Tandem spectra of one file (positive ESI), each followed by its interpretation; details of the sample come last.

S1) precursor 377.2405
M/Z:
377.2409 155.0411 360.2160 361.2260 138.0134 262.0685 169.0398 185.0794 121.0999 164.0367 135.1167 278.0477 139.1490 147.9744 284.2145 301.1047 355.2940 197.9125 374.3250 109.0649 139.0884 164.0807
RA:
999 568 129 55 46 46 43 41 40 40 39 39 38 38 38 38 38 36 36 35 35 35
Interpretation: C19H34N2NaO4+; most likely C19H34N2O4 as [M+Na]+. No structure assigned. Likely class: Carboxylic acids and derivatives. Confidence 0.75. Retention time: 9.6 min.
Peak formulas, by exact mass: 109.0649 = C7H9O+; 121.0999 = C9H13+; 135.1167 = C10H15+; 138.0134 = C4H5NNaO3+; 155.0411 = C4H8N2NaO3+; 185.0794 = C9H13O4+; 284.2145 = C14H31NNaO3+; 377.2409 = C19H34N2NaO4+ (precursor)

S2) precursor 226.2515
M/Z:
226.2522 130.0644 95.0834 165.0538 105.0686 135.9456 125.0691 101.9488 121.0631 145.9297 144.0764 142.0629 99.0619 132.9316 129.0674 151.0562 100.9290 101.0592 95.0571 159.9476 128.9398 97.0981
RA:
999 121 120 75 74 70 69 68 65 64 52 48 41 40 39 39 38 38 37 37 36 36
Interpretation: Best ion formula, uncertain: C15H32N+. This ion alone may not settle the call. Retention time: 9.0 min.

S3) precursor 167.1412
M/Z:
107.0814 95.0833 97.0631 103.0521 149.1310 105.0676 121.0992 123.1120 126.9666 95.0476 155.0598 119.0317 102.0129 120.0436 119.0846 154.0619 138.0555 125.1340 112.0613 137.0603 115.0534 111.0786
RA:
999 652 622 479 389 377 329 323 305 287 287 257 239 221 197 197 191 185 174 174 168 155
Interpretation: Best ion formula, uncertain: C11H19O+. Much of the strong signal is not assigned to this ion. Retention time: 9.3 min.

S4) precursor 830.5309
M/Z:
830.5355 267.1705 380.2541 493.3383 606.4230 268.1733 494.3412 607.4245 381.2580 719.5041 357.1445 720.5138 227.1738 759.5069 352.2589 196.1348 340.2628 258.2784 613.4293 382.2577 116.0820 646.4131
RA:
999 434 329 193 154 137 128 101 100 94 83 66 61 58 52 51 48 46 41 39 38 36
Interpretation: C41H73N7NaO9+; most likely C41H73N7O9 as [M+Na]+. No structure assigned. This ion alone may not settle the call. Confidence 0.76. Retention time: 9.7 min.
Peak formulas, by exact mass: 258.2784 = C16H36NO+; 830.5355 = C41H73N7NaO9+ (precursor)

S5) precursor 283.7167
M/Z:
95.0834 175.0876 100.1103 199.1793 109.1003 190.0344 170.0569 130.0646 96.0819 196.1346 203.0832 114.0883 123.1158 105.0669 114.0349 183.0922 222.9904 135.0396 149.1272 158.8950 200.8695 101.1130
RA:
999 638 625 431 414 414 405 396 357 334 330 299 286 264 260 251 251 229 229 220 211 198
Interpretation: Formula: undetermined. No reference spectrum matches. Retention time: 8.3 min.

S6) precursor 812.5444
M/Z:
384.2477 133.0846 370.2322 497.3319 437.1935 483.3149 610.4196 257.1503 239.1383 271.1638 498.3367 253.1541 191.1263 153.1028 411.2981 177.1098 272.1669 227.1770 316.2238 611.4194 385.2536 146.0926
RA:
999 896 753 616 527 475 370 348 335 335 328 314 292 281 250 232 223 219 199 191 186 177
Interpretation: C40H74N7O10+; most likely C40H73N7O10 as [M+H]+. No structure assigned. Confidence 0.76. Retention time: 8.8 min.
Peak formulas, by exact mass: 227.1770 = C17H23+

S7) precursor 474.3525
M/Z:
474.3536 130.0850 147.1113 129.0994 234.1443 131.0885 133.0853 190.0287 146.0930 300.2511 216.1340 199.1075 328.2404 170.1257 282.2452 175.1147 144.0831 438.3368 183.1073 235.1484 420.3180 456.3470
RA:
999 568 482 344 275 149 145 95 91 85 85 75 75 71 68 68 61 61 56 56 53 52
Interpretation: Formula: undetermined. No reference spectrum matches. Retention time: 8.3 min.

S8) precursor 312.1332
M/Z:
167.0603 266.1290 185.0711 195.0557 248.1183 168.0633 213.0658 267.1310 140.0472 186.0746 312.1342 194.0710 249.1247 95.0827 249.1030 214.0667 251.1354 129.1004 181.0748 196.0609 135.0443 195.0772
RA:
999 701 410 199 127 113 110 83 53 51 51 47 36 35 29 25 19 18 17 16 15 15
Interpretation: Tentatively CC(C)C(NC(=O)c1cc2c(cn1)[nH]c1ccccc12)C(=O)O (C17H17N3O3, [M+H]+). Confidence 0.57. Retention time: 8.3 min.
Possible structures for C17H17N3O3 [M+H]+ (probability): CC(C)C(NC(=O)c1cc2c(cn1)[nH]c1ccccc12)C(=O)O, p=57%; CC(C)C(NC(=O)c1nccc2c1[nH]c1ccccc12)C(=O)O (in silico), p=5%; not listed, p=38%
Peak formulas, by exact mass: 140.0472 = C10H6N+; 167.0603 = C11H7N2+; 185.0711 = C11H9N2O+; 213.0658 = C12H9N2O2+; 248.1183 = C16H14N3+; 266.1290 = C16H16N3O+; 312.1342 = C17H18N3O3+ (precursor)

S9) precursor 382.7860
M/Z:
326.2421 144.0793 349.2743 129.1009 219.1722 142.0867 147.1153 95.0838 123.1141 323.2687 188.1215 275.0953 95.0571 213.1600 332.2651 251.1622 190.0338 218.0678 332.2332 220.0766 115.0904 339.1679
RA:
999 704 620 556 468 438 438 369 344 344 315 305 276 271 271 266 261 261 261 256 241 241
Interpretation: Small ions: 142.0867 C7H12NO2+. Formula: undetermined. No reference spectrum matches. Retention time: 8.5 min.

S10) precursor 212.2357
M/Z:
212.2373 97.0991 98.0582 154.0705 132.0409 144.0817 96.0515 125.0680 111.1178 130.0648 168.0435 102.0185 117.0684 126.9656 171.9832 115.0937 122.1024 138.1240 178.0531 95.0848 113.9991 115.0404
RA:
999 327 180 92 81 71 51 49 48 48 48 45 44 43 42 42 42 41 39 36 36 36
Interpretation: Best ion formula, uncertain: C14H30N+. Retention time: 8.6 min.

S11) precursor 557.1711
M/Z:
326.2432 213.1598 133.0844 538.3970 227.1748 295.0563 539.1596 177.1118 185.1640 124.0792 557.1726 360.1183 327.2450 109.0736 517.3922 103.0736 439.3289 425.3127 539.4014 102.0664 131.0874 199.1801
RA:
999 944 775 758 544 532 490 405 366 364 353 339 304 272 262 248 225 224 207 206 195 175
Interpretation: Losses from the precursor: H2O to 539.1596. Formula candidates: C23H33N4O8S2+ (73% of fragment height). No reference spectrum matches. Retention time: 9.4 min.

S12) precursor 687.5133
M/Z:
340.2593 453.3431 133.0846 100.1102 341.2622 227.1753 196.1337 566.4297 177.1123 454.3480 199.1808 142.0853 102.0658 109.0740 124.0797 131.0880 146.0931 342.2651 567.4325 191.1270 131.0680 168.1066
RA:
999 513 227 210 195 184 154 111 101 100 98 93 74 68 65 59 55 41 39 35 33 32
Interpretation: C38H67N6O5+; most likely C38H66N6O5 as [M+H]+. No structure assigned. Likely class: Carboxylic acids and derivatives. Confidence 0.89. Retention time: 8.6 min.
Possible structures for C38H66N6O5 [M+H]+ (probability): CC(C)C(NC(=O)C(C(C)C)N(C)C)C(=O)N(C)C(C(=O)N(C)C(C(=O)N(C)C(C(=O)NCCc1ccccc1)C(C)C)C(C)C)C(C)C (in silico), p=12%; CNC(CC(C)C)C(=O)NC(C(=O)N(C)C(C(=O)N(C)C(C(=O)N(C)C(C(=O)NCCc1ccccc1)C(C)C)C(C)C)C(C)C)C(C)C, p=10%; not listed, p=78%
Peak formulas, by exact mass: 100.1102 = C6H14N+; 102.0658 = C3H8N3O+; 109.0740 = C6H9N2+; 142.0853 = C7H12NO2+; 199.1808 = C11H23N2O+; 566.4297 = C35H56N3O3+

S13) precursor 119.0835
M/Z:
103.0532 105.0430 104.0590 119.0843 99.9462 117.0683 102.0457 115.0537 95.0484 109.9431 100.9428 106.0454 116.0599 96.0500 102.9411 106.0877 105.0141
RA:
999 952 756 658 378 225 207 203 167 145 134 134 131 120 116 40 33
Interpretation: Best ion formula, uncertain: C9H11+. Much of the strong signal is not assigned to this ion. Retention time: 8.8 min.

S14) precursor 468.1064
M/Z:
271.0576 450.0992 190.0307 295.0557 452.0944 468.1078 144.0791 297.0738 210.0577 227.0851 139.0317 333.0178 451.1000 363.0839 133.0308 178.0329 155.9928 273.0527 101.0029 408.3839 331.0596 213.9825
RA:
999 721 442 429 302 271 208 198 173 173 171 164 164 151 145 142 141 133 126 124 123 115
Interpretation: Best ion formula, uncertain: C20H26N3O4S3+. Confidence 0.68. Retention time: 8.2 min.
Possible structures for C20H25N3O4S3 [M+H]+ (probability): COC(=O)C1(C)CSC(CC(O)C2CSC(C3CSC(c4ccccc4O)=N3)N2)=N1 (in silico), p=11%; not listed, p=89%
Peak formulas, by exact mass: 133.0308 = C5H9O2S+; 139.0317 = C6H7N2S+; 144.0791 = C10H10N+; 155.9928 = C6H6NS2+; 178.0329 = C6H12NOS2+; 190.0307 = C10H8NOS+; 333.0178 = C15H13N2OS3+; 468.1078 = C20H26N3O4S3+ (precursor)

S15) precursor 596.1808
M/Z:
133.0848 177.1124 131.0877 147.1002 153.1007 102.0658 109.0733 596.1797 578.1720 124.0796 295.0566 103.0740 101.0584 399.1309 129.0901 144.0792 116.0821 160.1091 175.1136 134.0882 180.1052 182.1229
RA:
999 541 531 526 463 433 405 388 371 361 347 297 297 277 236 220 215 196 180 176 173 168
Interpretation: Losses from the precursor: H2O to 578.1720. Formula candidates: C31H29F3N3O4S+ (100% of fragment height). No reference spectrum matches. Retention time: 9.2 min.

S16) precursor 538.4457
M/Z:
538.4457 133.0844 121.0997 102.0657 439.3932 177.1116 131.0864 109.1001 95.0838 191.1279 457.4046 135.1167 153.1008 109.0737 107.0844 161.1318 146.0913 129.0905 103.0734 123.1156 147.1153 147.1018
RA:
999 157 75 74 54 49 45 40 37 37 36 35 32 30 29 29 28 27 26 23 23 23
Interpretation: Small ions: 135.1167 C10H15+. Formula: undetermined. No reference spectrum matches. Retention time: 9.0 min.

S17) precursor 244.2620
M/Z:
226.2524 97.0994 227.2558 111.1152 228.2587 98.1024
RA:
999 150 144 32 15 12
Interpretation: Tentatively the lipid SPB 15:0;O (C15H33NO, [M+H]+). Confidence 0.58. Retention time: 9.4 min.
Peak formulas, by exact mass: 97.0994 = C7H13+; 226.2524 = C15H32N+

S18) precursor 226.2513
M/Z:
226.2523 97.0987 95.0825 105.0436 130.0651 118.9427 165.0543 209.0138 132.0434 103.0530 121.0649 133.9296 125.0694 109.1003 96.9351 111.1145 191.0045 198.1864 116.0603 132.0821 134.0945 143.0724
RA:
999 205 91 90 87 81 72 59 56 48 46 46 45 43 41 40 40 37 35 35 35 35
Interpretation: Best ion formula, uncertain: C15H32N+. Retention time: 9.3 min.

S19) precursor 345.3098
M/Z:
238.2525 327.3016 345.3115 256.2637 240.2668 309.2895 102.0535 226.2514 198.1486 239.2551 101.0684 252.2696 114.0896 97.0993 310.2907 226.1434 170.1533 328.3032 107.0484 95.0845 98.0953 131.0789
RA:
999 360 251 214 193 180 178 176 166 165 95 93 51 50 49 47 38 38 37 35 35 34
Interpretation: C19H41N2O3+; most likely C19H40N2O3 as [M+H]+. No structure assigned. Confidence 0.75. Retention time: 8.5 min.
Peak formulas, by exact mass: 97.0993 = C7H13+; 101.0684 = C4H9N2O+; 102.0535 = C4H8NO2+; 114.0896 = C6H12NO+; 226.2514 = C15H32N+; 238.2525 = C16H32N+; 240.2668 = C16H34N+; 256.2637 = C16H34NO+; 309.2895 = C19H37N2O+; 345.3115 = C19H41N2O3+ (precursor)

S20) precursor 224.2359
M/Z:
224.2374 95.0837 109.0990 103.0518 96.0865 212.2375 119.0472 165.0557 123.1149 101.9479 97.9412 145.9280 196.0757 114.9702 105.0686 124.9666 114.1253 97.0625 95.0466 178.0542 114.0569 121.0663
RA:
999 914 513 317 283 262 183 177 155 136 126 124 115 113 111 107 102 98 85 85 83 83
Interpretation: Best ion formula, uncertain: C15H30N+. Confidence 0.81. Retention time: 8.7 min.
Peak formulas, by exact mass: 95.0837 = C7H11+; 109.0990 = C8H13+; 114.1253 = C7H16N+; 123.1149 = C9H15+; 224.2374 = C15H30N+ (precursor)

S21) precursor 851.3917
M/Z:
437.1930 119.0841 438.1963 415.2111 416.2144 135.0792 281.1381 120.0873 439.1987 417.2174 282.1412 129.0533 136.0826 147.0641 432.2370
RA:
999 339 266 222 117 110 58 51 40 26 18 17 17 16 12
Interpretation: Best ion formula, uncertain: C48H60NaO12+. Confidence 0.79. Retention time: 8.8 min.
Peak formulas, by exact mass: 119.0841 = C9H11+; 135.0792 = C9H11O+; 281.1381 = C15H21O5+

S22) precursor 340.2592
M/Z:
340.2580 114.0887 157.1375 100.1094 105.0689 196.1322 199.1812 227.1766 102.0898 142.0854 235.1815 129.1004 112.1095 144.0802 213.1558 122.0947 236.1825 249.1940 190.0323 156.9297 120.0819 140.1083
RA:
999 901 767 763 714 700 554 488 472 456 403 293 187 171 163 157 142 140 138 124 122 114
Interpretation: Losses from the precursor: C3H9NO2 to 249.1940. Small ions: 112.1095 C7H14N+, 100.1094 C6H14N+. Formula: undetermined. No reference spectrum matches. Retention time: 8.4 min.

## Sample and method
Organism: Xenorhabdus
MS platform: impact
Preparation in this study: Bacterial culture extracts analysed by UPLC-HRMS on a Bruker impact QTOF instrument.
Project: Xenorhabdus Photorhabdus GoetheUni
